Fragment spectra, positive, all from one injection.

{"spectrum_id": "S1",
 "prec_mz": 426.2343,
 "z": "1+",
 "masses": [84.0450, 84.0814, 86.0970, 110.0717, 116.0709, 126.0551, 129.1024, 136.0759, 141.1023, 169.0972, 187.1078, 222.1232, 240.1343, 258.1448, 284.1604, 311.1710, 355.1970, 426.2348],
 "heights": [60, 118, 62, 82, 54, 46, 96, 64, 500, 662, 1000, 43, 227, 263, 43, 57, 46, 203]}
Tentative composition C19H32N5O6+. RT = 1.0 min

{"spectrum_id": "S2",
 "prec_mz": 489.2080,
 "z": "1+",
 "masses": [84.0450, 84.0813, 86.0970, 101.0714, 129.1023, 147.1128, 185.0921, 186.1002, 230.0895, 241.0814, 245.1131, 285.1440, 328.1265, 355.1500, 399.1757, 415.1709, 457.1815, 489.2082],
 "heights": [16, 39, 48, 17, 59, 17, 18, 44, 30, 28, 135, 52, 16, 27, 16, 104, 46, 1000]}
Fragments with one fitting formula: 147.1128 C6H15N2O2+, 86.0970 C5H12N+, 84.0813 C5H10N+. Commonly read as 86.0970 (leucine or isoleucine immonium), 84.0813 (lysine or pipecolate immonium), though other structures fit. No formula scored well. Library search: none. RT = 0.9 min

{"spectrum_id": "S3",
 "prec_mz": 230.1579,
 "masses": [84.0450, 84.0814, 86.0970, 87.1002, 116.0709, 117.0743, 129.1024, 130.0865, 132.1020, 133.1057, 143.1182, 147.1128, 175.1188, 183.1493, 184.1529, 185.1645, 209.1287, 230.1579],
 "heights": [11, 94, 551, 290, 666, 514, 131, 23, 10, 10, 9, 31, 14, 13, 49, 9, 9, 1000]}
Likely formula C11H20N2O3 ([M+H]+, ion C11H21N2O3+). Class: Carboxylic acids and derivatives. What was isolated is the M+1 isotope of that ion. RT = 2.0 min

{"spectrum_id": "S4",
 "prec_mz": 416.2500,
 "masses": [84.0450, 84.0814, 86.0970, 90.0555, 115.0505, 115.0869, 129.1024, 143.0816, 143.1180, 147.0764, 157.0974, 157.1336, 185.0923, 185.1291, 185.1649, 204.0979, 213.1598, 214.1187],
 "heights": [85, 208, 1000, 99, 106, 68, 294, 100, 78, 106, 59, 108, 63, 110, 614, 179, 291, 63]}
Likely formula C18H33N5O6 ([M+H]+, ion C18H34N5O6+). RT = 2.1 min.
Structure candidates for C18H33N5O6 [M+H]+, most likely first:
- CC(C)CC(N)C(=O)NC(C)C(=O)NC(C)C(=O)NC(C)C(=O)NC(C)C(=O)O: 0.10
- none of these: 0.90

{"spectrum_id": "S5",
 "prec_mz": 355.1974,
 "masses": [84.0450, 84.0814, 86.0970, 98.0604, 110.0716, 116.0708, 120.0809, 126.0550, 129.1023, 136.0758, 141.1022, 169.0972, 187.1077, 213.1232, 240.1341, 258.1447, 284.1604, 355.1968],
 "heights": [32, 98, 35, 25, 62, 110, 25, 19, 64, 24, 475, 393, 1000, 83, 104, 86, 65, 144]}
[M+H]+ of C16H26N4O5; a weak lead is CC(N)C(=O)N1CCCC1C(=O)NC(C)C(=O)N1CCCC1C(=O)O or something close to it. Class: Polypeptides. RT = 0.9 min

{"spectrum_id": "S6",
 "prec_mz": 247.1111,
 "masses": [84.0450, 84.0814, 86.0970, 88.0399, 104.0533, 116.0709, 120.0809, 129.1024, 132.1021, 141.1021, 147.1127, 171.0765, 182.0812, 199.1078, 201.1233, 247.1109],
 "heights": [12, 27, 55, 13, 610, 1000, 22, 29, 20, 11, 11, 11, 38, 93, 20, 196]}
[M+H]+ of C10H18N2O3S; a weak lead is Methionylproline, CSCCC(N)C(=O)N1CCCC1C(=O)O or something close to it. RT = 1.6 min.
Structure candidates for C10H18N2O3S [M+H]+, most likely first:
- Methionylproline, CSCCC(N)C(=O)N1CCCC1C(=O)O: 0.46
- none of these: 0.54

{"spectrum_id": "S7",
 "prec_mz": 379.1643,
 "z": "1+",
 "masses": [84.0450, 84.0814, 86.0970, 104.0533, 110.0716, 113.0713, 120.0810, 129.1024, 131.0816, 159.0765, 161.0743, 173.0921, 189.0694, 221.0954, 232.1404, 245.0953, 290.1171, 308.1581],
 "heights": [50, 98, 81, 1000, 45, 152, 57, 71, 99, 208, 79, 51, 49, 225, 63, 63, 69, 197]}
Tentative composition C14H27N4O6S+. RT = 1.3 min

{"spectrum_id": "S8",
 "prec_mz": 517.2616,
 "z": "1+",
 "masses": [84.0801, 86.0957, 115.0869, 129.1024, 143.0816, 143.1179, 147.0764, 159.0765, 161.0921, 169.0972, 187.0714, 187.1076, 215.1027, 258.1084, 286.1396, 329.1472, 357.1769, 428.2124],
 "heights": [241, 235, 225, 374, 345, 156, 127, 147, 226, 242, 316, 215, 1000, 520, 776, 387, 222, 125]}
Tentative composition C21H37N6O9+. This spectrum alone may not be enough to confirm it. RT = 1.4 min

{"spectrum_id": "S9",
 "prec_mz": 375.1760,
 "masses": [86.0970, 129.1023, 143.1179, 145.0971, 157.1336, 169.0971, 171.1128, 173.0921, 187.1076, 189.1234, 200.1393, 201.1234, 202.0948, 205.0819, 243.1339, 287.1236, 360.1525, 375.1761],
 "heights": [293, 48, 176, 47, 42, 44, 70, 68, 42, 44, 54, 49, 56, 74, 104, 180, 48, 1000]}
Losses from the precursor: C5H8O4 to 243.1339. Tentative composition C16H27N2O8+. RT = 1.3 min

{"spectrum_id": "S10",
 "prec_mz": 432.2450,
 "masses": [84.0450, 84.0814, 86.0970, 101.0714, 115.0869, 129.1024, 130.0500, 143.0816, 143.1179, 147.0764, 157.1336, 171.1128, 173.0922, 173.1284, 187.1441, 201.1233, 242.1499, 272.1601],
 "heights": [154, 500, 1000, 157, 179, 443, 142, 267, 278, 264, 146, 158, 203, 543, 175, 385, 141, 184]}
Tentative composition C18H34N5O7+. RT = 1.2 min

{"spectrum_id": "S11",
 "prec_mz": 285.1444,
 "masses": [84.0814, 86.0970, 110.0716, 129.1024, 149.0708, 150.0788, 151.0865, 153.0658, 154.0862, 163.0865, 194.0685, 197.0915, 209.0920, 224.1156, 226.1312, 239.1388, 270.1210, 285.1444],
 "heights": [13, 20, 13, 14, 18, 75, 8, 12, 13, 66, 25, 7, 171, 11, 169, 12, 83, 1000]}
Likely Palythene, CC=CNC1=C(OC)C(=NCC(=O)O)CC(O)(CO)C1 (C13H20N2O5, [M+H]+). Class: Carboxylic acids and derivatives. RT = 1.9 min.
Structure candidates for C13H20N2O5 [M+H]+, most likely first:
- Palythene, CC=CNC1=C(OC)C(=NCC(=O)O)CC(O)(CO)C1: 0.73
- none of these: 0.27

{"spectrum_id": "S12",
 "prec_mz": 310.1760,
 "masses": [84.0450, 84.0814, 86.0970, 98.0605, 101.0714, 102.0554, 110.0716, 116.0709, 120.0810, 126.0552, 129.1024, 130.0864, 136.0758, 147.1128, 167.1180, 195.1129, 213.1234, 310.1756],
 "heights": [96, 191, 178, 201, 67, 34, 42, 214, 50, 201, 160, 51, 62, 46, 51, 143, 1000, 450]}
Likely Pro-Pro-Pro, O=C(O)C1CCCN1C(=O)C1CCCN1C(=O)C1CCCN1 or a close isomer (C15H23N3O4, [M+H]+). RT = 0.9 min.
Structure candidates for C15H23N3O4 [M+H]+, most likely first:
- Pro-Pro-Pro, O=C(O)C1CCCN1C(=O)C1CCCN1C(=O)C1CCCN1: 0.75
- none of these: 0.25

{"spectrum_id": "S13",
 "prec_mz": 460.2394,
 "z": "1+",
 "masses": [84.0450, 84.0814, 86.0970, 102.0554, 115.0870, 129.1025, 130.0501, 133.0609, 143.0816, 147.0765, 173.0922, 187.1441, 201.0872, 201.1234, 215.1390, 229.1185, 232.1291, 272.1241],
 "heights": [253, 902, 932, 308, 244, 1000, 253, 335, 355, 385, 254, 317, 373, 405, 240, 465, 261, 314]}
Likely formula C19H33N5O8 ([M+H]+, ion C19H34N5O8+). A better scan would help confirm this. RT = 1.4 min

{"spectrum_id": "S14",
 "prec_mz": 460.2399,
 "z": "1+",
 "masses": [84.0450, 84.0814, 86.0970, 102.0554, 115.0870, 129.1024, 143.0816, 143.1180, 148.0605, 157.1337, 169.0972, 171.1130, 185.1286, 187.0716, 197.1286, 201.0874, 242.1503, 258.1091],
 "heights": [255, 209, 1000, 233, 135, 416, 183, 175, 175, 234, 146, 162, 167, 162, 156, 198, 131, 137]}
Tentative composition C19H34N5O8+. This spectrum alone may not be enough to confirm it. RT = 1.9 min

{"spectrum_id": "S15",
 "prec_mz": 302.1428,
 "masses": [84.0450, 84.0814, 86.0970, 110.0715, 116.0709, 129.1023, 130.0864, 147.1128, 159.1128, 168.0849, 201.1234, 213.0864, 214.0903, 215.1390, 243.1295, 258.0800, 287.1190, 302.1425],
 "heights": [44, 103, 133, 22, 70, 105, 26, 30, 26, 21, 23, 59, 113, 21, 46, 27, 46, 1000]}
Likely formula C13H20N2O6 ([M+H]+, ion C13H21N2O6+). What was isolated is the M+1 isotope of that ion. RT = 1.0 min

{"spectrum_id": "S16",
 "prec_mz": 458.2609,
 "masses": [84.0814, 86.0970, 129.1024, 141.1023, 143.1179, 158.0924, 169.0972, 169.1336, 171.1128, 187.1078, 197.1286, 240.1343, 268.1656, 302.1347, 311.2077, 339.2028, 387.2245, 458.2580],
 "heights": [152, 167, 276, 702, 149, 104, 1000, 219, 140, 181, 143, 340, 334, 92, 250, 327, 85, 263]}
Likely formula C20H35N5O7 ([M+H]+, ion C20H36N5O7+). RT = 1.8 min

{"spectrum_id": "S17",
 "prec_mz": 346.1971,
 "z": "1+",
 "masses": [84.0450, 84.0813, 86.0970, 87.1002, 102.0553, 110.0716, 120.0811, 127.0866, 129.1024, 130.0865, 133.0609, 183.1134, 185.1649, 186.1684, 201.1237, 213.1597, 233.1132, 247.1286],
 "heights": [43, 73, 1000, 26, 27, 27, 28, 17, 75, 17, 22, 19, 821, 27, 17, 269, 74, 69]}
Likely formula C15H27N3O6 ([M+H]+, ion C15H28N3O6+). Class: Polypeptides. RT = 1.3 min.
Structure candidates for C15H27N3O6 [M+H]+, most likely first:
- Leu-Val-Asp, CC(C)CC(N)C(=O)NC(C(=O)NC(CC(=O)O)C(=O)O)C(C)C: 0.30
- Ile-Val-Asp, CCC(C)C(N)C(=O)NC(C(=O)NC(CC(=O)O)C(=O)O)C(C)C: 0.10
- none of these: 0.60

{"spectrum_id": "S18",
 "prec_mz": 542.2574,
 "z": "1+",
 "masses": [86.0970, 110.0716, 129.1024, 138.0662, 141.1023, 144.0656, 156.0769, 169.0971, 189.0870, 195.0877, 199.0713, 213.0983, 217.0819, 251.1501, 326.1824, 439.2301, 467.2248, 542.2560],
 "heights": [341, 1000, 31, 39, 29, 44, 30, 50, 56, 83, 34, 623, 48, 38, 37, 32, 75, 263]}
Fragments with one fitting formula: 169.0971 C8H13N2O2+, 110.0716 C5H8N3+, 86.0970 C5H12N+. Commonly read as 110.0716 (histidine immonium), 86.0970 (leucine or isoleucine immonium), though other structures fit. No formula scored well. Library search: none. RT = 1.0 min

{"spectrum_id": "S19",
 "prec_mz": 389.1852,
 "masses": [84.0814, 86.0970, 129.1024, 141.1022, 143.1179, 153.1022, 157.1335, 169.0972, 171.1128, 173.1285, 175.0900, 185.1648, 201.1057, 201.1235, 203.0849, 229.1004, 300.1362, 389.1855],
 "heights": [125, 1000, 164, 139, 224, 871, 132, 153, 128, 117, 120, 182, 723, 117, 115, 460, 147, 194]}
Tentative composition C16H29N4O5S+. RT = 1.7 min

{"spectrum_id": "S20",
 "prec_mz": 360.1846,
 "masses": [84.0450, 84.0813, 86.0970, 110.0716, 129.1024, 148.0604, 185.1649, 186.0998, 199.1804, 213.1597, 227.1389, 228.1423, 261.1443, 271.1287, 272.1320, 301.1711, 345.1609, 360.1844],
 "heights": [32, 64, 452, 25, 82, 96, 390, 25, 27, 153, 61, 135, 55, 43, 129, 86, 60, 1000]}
Losses from the precursor: C5H8O4 to 228.1423. Tentative composition C16H27N2O7+. What was isolated is the M+1 isotope of that ion. RT = 1.9 min

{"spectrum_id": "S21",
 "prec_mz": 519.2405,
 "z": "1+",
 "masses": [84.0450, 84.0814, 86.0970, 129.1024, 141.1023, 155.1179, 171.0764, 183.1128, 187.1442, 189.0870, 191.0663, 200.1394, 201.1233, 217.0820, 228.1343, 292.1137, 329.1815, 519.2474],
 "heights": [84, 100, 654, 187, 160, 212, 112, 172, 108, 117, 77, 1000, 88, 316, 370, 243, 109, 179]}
Fragments with one fitting formula: 155.1179 C8H15N2O+, 141.1023 C7H13N2O+, 86.0970 C5H12N+. Commonly read as 86.0970 (leucine or isoleucine immonium), though other structures fit. Tentative formulas, best first: C20H35N6O10+ (100% of fragment height). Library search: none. RT = 1.7 min

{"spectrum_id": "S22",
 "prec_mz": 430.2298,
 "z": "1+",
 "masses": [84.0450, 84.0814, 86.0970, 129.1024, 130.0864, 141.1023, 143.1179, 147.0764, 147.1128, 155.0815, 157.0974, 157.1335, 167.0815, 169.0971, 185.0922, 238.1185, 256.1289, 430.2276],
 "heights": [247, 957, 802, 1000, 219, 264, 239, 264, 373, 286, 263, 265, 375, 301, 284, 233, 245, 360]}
Fragments with one fitting formula: 167.0815 C8H11N2O2+, 86.0970 C5H12N+, 84.0814 C5H10N+. Commonly read as 86.0970 (leucine or isoleucine immonium), 84.0814 (lysine or pipecolate immonium), though other structures fit. Tentative formulas, best first: C18H32N5O7+ (100% of fragment height). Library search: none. RT = 1.0 min

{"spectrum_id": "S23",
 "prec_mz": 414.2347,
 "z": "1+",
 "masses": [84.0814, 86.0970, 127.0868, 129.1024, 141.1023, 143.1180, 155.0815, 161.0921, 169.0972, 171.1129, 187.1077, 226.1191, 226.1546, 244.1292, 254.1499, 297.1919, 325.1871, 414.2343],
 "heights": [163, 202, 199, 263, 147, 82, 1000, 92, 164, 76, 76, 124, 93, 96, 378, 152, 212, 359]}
Likely formula C18H31N5O6 ([M+H]+, ion C18H32N5O6+). RT = 1.9 min

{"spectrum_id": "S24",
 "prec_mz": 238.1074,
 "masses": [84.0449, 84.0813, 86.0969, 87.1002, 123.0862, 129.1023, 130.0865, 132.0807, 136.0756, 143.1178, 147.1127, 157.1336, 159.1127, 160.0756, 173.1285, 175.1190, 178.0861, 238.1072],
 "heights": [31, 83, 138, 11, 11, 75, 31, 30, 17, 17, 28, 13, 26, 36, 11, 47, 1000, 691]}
Losses from the precursor: C2H4O2 to 178.0861. Likely formula C12H15NO4 ([M+H]+, ion C12H16NO4+). RT = 0.9 min

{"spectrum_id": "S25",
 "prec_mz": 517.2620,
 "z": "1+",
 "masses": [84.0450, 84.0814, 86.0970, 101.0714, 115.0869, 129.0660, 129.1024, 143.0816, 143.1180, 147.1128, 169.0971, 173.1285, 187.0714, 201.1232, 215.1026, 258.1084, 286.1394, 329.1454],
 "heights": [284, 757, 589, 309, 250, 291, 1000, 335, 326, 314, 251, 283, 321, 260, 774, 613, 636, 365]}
Fragments with one fitting formula: 143.0816 C6H11N2O2+, 86.0970 C5H12N+, 84.0814 C5H10N+. Commonly read as 86.0970 (leucine or isoleucine immonium), 84.0814 (lysine or pipecolate immonium), though other structures fit. No formula scored well. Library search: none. RT = 1.0 min

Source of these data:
Species named by the depositors: Lingulodinium
Mass spectrometer: Q Exactive
Method: positive mode
Material: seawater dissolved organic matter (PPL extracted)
Setting: coastal pier, red tide bloom
Title: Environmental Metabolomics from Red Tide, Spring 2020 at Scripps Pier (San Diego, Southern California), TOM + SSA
